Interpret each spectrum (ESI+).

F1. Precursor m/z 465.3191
269.1897;100  287.1998;69[C19H27O2+]  304.1983;67  85.0648;60[C5H9O+]  113.0597;51[C6H9O2+]  281.2257;35  251.1784;32[C19H23+]  305.2068;31  447.3065;30  271.2039;29  411.2902;29[C27H39O3+ (loss of 3 H2O)]  109.0649;25[C7H9O+]  303.1956;25[C19H27O3+]  393.2774;24[C27H37O2+ (loss of H8O4)]  429.2973;20  299.2371;20[C21H31O+]  289.2169;17[C19H29O2+]  159.1169;15[C12H15+]  286.1875;15  125.0960;15[C8H13O+]  147.1164;15[C11H15+]  95.0855;15[C7H11+]  389.2686;13[C24H37O4+ (loss of C3H8O2)]  297.0393;8  123.0807;8[C8H11O+]  285.1845;8  133.1012;7[C10H13+]  81.0699;7[C6H9+]
ID: C27H45O6+; most likely C27H44O6 as [M+H]+. No structure assigned. Elutes at 4.3 min.

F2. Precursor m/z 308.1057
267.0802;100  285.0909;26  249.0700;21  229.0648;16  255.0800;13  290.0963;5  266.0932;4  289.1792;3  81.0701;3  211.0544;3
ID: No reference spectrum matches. Tentative formulas, best first: C22H14NO+ (score 0.70, explains 74%); C14H18N3O3S+ (score 0.30, explains 71%). Top candidate: [M+H]+ of C22H13NO. Under C22H14NO+: fragment formulas: 290.0963 C22H12N+, 267.0802 C20H11O+, 255.0800 C19H11O+, 229.0648 C17H9O+. Elutes at 4.6 min.

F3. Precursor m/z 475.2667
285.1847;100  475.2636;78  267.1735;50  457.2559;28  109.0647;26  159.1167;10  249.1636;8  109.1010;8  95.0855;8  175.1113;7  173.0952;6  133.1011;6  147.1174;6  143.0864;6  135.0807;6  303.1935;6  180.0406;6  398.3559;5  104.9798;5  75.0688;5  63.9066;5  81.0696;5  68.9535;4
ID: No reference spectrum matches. No formula scored well. By mass alone: 159.1167 C12H15+, 147.1174 C11H15+, 135.0807 C9H11O+, 133.1011 C10H13+, 109.1010 C8H13+, 109.0647 C7H9O+, 95.0855 C7H11+. Elutes at 4.7 min.

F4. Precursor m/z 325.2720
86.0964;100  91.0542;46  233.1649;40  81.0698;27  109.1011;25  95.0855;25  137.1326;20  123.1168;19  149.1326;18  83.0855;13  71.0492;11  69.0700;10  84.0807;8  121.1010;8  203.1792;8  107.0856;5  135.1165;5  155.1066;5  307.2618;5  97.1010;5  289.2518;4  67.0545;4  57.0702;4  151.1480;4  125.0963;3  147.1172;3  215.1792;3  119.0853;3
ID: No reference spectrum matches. No formula scored well. By mass alone: 149.1326 C11H17+, 137.1326 C10H17+, 135.1165 C10H15+, 123.1168 C9H15+, 121.1010 C9H13+, 109.1011 C8H13+, 107.0856 C8H11+, 95.0855 C7H11+, 91.0542 C7H7+, 86.0964 C5H12N+, 84.0807 C5H10N+, 83.0855 C6H11+, 81.0698 C6H9+, 71.0492 C4H7O+, 69.0700 C5H9+. Commonly read as 91.0542 (benzyl or tropylium), 86.0964 (leucine or isoleucine immonium), though other structures fit. Elutes at 5.3 min.

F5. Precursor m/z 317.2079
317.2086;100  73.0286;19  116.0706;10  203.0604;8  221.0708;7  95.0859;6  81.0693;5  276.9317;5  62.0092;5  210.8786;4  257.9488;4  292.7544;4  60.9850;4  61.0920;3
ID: Ion formula C18H30NaO3+; adduct and structure open. This ion alone may not settle the call. Elutes at 5.6 min.

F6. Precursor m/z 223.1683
95.0855;100[C7H11+]  81.0699;99[C6H9+]  109.1012;75[C8H13+]  223.1688;49[C14H23O2+ precursor]  187.1480;42[C14H19+ (loss of 2 H2O)]  141.9209;38  163.1480;32[C12H19+ (loss of C2H4O2)]  107.0855;30[C8H11+]  141.9585;28  155.9747;25  159.9689;25  159.9318;22  67.0543;20[C5H7+]  113.9636;17  205.1588;17[C14H21O+ (loss of H2O)]  93.0697;17[C7H9+]  121.1012;16[C9H13+]  177.9566;16  161.1324;16[C12H17+ (loss of C2H6O2)]  145.1010;16[C11H13+ (loss of C3H10O2)]  201.0710;15  127.0752;15[C7H11O2+ (loss of C7H12)]  200.9718;13  156.9826;11  149.0960;11[C10H13O+ (loss of C4H10O)]  131.0854;11  123.0803;10[C8H11O+]  140.9614;10
ID: C14H23O2+; most likely C14H22O2 as [M+H]+. No structure assigned. Elutes at 5.7 min.

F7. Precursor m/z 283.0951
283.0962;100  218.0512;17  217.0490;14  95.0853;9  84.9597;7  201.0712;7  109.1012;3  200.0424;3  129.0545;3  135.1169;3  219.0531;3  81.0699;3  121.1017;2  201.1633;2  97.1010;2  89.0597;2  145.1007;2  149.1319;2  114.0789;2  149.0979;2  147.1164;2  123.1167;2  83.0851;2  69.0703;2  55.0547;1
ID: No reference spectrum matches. No formula scored well. By mass alone: 147.1164 C11H15+, 145.1007 C11H13+, 129.0545 C6H9O3+, 123.1167 C9H15+, 121.1017 C9H13+, 109.1012 C8H13+, 97.1010 C7H13+, 95.0853 C7H11+, 89.0597 C4H9O2+, 83.0851 C6H11+, 81.0699 C6H9+, 69.0703 C5H9+, 55.0547 C4H7+. Elutes at 6.0 min.

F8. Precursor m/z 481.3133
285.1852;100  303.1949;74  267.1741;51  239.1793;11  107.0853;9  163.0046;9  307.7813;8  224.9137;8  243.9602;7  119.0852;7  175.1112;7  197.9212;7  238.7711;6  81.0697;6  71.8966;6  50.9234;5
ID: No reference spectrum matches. No formula scored well. By mass alone: 119.0852 C9H11+, 107.0853 C8H11+, 81.0697 C6H9+. Elutes at 6.0 min.

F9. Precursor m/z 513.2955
273.2209;100[C19H29O+]  255.2104;74[C19H27+]  149.0961;12[C10H13O+]  471.3090;8  397.3085;4  159.1165;3  147.1167;3  273.1911;3  223.0727;3  125.0961;3  161.1325;3  441.2451;2  163.1120;2  123.0807;2
ID: Tentative composition C27H46O7P+. Elutes at 6.2 min.

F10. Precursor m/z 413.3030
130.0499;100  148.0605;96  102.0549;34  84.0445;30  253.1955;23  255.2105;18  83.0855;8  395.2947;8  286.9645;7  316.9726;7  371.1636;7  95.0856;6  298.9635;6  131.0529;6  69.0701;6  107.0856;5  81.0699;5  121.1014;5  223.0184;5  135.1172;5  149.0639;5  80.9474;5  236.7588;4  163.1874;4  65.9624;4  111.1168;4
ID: Ion formula C27H41O3+; adduct and structure open. This scan alone may not settle the call. Some main peaks are unassigned, so the spectrum may be mixed. Elutes at 6.7 min.

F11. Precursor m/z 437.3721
84.0808;100[C5H10N+]  373.3559;11  391.3698;11  308.2936;9[C20H38NO+]  437.3724;8[C26H49N2O3+ precursor]  82.0652;8[C5H8N+]  355.1318;3  130.0860;2  137.0686;2  405.1678;2
ID: C26H49N2O3+; most likely C26H48N2O3 as [M+H]+. No structure assigned. Elutes at 6.8 min.

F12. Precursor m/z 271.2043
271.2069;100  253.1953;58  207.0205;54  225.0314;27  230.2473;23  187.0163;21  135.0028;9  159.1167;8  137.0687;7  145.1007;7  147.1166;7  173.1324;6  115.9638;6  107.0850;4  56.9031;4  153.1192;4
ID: Ion formula C19H27O+; adduct and structure open. Elutes at 6.9 min.

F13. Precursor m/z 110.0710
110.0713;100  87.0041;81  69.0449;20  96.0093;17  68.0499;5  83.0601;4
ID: C5H8N3+; most likely C5H7N3 as [M+H]+. No structure assigned. Elutes at 8.2 min.

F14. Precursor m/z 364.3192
102.0913;100[C5H12NO+]  84.0808;12[C5H10N+]  364.3217;10[C23H42NO2+ precursor]  346.3102;3
ID: C23H42NO2+; most likely C23H41NO2 as [M+H]+. No structure assigned. Elutes at 8.7 min.
Structure candidates for C23H41NO2 [M+H]+, most likely first: CCCCCC=CCC=CCCCCCCCC(=O)N1CCCC1CO (0.07); CCN(CC(O)COCCC12CC3CC(CC(C3)C1)C2)C1CCCCC1 (0.03); CCCCCC=CCC=CCCCCCCCC(=O)OCC1CCNC1 (0.03); other (0.87)

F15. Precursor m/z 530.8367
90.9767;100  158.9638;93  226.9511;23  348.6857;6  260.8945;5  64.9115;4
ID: Reads as salt cluster ion (C5H9O12Cl2Na7K+). Elutes at 10.0 min.

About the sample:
Sample origin: Ceratotherium simum
Mass spectrometer: Q Exactive
This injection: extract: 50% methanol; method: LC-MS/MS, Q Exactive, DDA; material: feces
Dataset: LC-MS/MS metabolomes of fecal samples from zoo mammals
